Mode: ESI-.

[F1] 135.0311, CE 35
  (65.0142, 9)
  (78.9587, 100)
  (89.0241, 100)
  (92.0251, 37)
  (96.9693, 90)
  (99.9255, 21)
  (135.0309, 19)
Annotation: Ion formula C5H3N4O-; adduct and structure open. This scan alone may not settle the call. The spectrum may be mixed. It comes off at 78 s.

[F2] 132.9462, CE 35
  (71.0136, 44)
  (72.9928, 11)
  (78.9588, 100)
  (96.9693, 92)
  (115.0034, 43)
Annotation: Likely inorganic or metal-containing ion. The spectrum may be mixed. It comes off at 78 s.

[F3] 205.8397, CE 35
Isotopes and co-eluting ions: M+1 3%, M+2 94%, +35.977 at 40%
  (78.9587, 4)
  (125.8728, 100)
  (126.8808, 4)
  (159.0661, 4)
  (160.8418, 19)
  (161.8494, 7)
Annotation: Likely inorganic or metal-containing ion. It comes off at 78 s.

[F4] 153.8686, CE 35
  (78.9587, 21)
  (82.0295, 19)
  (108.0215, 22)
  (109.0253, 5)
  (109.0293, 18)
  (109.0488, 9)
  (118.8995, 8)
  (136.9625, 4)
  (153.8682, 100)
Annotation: Likely inorganic or metal-containing ion. This scan alone may not settle the call. It comes off at 79 s.

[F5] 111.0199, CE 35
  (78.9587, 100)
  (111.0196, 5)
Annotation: Likely inorganic or metal-containing ion. The spectrum may be mixed. It comes off at 79 s.

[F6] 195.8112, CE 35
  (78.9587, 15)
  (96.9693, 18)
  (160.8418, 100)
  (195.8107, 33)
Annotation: Likely inorganic or metal-containing ion. It comes off at 79 s.

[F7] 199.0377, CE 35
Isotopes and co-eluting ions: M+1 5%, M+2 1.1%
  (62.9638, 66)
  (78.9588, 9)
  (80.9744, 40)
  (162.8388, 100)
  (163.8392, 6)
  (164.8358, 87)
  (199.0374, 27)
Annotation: Ion C5H12O6P-, likely [M-H]- of C5H13O6P; structure open. Some main peaks are unassigned, so the spectrum may be mixed. It comes off at 80 s.

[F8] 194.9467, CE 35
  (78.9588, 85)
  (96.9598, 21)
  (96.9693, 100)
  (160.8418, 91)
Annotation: Likely inorganic or metal-containing ion. It comes off at 80 s.

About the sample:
Species: Homo sapiens
Acquired on: Thermo Fusion Tribrid Orbitrap
Sample metadata: clinical group: ulcerative colitis; treatment: before FMT-AID; material: colon biopsy; chromatography: Reversed phase; ACQUITY UPLC CSH C18 (100 x 1 mm, 1.7 um); sample source: Biopsy
Dataset: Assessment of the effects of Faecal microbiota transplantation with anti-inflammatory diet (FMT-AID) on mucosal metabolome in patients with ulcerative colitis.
